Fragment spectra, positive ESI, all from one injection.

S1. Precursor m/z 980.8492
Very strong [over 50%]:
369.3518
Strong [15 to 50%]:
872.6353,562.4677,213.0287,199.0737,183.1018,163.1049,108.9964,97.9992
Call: Best ion formula, uncertain: C63H112NO6+. The selected precursor is its M+2 isotope peak. RT 12.2 min. Collision energy 35.

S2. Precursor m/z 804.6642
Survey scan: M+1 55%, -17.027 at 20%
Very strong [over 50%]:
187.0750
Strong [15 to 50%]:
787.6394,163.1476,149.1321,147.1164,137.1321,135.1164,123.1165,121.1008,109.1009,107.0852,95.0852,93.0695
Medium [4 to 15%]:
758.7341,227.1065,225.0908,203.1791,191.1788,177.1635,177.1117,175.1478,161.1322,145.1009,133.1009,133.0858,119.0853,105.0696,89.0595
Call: Likely formula C56H82O2 ([M+NH4]+, ion C56H86NO2+). Confidence 0.77. RT 12.2 min. Collision energy 35.
Ranked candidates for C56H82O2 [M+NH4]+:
menaquinol-9, CC(C)=CCCC(C)=CCCC(C)=CCCC(C)=CCCC(C)=CCCC(C)=CCCC(C)=CCCC(C)=CCCC(C)=CCc1c(C)c(O)c2ccccc2c1O (0.30)
CCC(C)=CCCC(C)=CCCC(C)=CCCC(C)=CCCC(C)=CCCC(C)=CCCC(C)=CCC(C)CCCC(C)=CCC1=C(C)C(=O)c2ccccc2C1=O (0.04)
something else (0.66)
Fragment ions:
93.0695 C7H9+
95.0852 C7H11+
105.0696 C8H9+
107.0852 C8H11+
109.1009 C8H13+
119.0853 C9H11+
121.1008 C9H13+
123.1165 C9H15+
135.1164 C10H15+
137.1321 C10H17+
145.1009 C11H13+
147.1164 C11H15+
149.1321 C11H17+
161.1322 C12H17+
163.1476 C12H19+
175.1478 C13H19+
177.1635 C13H21+
187.0750 C12H11O2+
191.1788 C14H23+
203.1791 C15H23+
225.0908 C15H13O2+
227.1065 C15H15O2+

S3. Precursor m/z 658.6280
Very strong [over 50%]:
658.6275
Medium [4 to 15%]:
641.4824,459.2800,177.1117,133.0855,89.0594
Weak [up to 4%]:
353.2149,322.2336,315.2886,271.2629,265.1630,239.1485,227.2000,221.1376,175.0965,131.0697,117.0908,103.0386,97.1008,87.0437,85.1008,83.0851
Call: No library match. No formula scored well. Low-mass fragments fit 131.0697 C6H11O3+, 117.0908 C6H13O2+, 103.0386 C4H7O3+, 89.0594 C4H9O2+, 87.0437 C4H7O2+, 85.1008 C6H13+. Possible markers: 89.0594 (polyethylene glycol unit). The spectrum may be mixed. RT 12.2 min. Collision energy 35.

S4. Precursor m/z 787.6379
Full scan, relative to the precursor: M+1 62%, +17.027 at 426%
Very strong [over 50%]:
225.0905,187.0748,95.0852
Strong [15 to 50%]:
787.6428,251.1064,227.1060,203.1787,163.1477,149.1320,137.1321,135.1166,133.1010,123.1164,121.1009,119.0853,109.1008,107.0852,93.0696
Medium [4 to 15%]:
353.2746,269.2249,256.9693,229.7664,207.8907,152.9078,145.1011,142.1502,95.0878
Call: Likely formula C56H82O2 ([M+H]+, ion C56H83O2+). Confidence 0.92. RT 12.3 min. Collision energy 35.
Ranked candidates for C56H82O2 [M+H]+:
CC(=CCCC(C)=CCCC(C)=CCCC(C)=CCC1=C(C)C(=O)c2ccccc2C1=O)CCC=C(C)CCC=C(C)CCC=C(C)CCC=C(C)CCCC(C)C (in silico) (0.10)
CCC(C)=CCCC(C)=CCCC(C)=CCCC(C)=CCCC(C)=CCCC(C)=CCCC(C)=CCC(C)CCCC(C)=CCC1=C(C)C(=O)c2ccccc2C1=O (0.04)
something else (0.86)
Fragment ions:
93.0696 C7H9+
95.0852 C7H11+
107.0852 C8H11+
109.1008 C8H13+
119.0853 C9H11+
121.1009 C9H13+
123.1164 C9H15+
135.1166 C10H15+
137.1321 C10H17+
145.1011 C11H13+
149.1320 C11H17+
163.1477 C12H19+
187.0748 C12H11O2+
203.1787 C15H23+
225.0905 C15H13O2+
227.1060 C15H15O2+
251.1064 C17H15O2+
269.2249 C20H29+
787.6428 precursor

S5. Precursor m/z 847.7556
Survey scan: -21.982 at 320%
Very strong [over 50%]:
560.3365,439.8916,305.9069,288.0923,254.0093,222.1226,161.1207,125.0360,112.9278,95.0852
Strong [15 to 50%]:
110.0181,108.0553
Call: Best ion formula, uncertain: C53H100NO6+. The selected precursor is its M+1 isotope peak. RT 12.3 min. Collision energy 35.

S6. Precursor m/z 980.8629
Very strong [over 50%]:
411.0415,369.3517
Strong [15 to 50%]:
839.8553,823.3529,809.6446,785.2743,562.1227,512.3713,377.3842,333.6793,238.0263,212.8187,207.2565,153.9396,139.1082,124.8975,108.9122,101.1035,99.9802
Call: The ion is C63H114NO6+. Much of the strong signal is not assigned to this ion. RT 12.3 min. Collision energy 35.

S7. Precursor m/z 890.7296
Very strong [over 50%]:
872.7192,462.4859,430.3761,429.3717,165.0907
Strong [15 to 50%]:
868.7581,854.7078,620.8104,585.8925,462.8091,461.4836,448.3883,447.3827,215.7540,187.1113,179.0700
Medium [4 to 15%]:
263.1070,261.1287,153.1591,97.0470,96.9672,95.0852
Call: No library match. No formula scored well. Losses from the precursor: H2O to 872.7192, 2 H2O to 854.7078. Low-mass fragments fit 165.0907 C10H13O2+, 95.0852 C7H11+. RT 12.3 min. Collision energy 35.

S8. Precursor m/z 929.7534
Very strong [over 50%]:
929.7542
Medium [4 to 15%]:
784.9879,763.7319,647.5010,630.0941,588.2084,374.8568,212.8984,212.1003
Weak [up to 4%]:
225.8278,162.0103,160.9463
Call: Best ion formula, uncertain: C61H101O6+. A better scan would help confirm this. RT 12.3 min. Collision energy 35.

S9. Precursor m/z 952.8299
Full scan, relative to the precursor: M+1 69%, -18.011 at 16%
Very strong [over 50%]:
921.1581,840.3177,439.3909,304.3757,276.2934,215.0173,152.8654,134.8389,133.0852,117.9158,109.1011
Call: Best ion formula, uncertain: C61H110NO6+. RT 12.3 min. Collision energy 35.

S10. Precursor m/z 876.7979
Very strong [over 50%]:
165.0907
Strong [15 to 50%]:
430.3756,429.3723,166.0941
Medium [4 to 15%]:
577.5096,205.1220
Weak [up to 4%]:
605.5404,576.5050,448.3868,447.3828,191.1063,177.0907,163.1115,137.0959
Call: Best ion formula, uncertain: C55H106NO6+. The spectrum may be mixed. RT 12.4 min. Collision energy 35.
Fragment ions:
165.0907 C10H13O2+
205.1220 C13H17O2+
429.3723 C29H49O2+

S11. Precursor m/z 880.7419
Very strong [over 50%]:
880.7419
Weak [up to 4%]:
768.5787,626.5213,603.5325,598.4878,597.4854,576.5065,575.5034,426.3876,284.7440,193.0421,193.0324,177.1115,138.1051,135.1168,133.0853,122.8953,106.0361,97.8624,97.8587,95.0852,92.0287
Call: Best ion formula, uncertain: C55H100NaO6+. The selected precursor is its M+1 isotope peak. Confidence 0.86. The spectrum may be mixed. RT 12.4 min. Collision energy 35.

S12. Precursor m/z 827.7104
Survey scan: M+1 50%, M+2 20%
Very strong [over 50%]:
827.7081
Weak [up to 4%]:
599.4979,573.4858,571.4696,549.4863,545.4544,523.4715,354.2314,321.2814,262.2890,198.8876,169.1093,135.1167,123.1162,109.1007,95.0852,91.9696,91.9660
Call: Likely formula C51H96O6 ([M+Na]+, ion C51H96NaO6+). Confidence 0.82. RT 12.4 min. Collision energy 35.
Fragment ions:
95.0852 C7H11+
109.1007 C8H13+
123.1162 C9H15+
135.1167 C10H15+
523.4715 C33H63O4+
545.4544 C35H61O4+
549.4863 C35H65O4+
571.4696 C35H64NaO4+
573.4858 C37H65O4+
599.4979 C37H68NaO4+
827.7081 precursor

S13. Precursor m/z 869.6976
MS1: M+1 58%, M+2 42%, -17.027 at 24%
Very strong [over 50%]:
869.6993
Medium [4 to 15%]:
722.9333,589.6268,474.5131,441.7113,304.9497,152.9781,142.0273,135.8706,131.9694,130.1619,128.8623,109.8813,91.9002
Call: The ion is C53H98KO6+. Another ion of the same compound would help confirm this. RT 12.4 min. Collision energy 35.

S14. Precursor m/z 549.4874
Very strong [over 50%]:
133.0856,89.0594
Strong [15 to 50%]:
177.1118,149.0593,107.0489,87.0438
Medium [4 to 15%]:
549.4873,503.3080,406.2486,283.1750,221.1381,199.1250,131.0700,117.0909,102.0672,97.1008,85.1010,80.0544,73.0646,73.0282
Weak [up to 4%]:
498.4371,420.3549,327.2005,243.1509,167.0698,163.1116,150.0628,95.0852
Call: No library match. No formula scored well. Low-mass fragments fit 131.0700 C6H11O3+, 117.0909 C6H13O2+, 107.0489 C7H7O+, 89.0594 C4H9O2+, 87.0438 C4H7O2+, 85.1010 C6H13+, 73.0646 C4H9O+, 73.0282 C3H5O2+. Possible markers: 89.0594 (polyethylene glycol unit). RT 12.4 min. Collision energy 35.

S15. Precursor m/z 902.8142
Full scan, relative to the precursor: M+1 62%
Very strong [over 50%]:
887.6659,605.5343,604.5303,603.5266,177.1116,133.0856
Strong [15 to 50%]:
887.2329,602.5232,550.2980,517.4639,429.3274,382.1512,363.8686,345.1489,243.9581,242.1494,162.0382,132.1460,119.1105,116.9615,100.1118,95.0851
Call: The ion is C57H108NO6+. RT 12.4 min. Collision energy 35.

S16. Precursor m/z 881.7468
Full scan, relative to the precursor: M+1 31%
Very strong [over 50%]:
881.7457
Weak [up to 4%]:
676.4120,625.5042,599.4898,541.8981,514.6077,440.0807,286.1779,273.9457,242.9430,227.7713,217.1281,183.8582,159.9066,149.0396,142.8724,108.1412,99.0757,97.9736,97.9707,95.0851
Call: Best ion formula, uncertain: C55H100NaO6+. The selected precursor is its M+2 isotope peak. RT 12.4 min. Collision energy 35.

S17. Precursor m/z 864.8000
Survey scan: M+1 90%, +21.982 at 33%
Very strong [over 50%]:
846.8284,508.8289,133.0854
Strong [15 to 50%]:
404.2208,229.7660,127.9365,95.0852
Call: Best ion formula, uncertain: C54H106NO6+. Much of the strong signal is not assigned to this ion. RT 12.4 min. Collision energy 35.

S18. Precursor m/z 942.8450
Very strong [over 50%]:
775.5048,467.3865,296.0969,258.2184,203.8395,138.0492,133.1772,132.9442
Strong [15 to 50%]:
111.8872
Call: Best ion formula, uncertain: C60H112NO6+. A better scan would help confirm this. Much of the strong signal is not assigned to this ion. RT 12.5 min. Collision energy 35.

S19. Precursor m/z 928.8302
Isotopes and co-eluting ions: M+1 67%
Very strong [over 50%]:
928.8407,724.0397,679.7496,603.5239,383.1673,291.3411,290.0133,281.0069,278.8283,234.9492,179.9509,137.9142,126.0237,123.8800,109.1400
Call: Best ion formula, uncertain: C59H110NO6+. Much of the strong signal is not assigned to this ion. RT 12.5 min. Collision energy 35.

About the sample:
Species: Homo sapiens
Acquired on: Obitrap ID-X Tribrid
This injection: time: 219 days post-mortem; material: tibial bone; clinical group: deceased body donor; method: reversed-phase C18, positive ESI, lipidomics; decomposition stage: Skeletonised
Project: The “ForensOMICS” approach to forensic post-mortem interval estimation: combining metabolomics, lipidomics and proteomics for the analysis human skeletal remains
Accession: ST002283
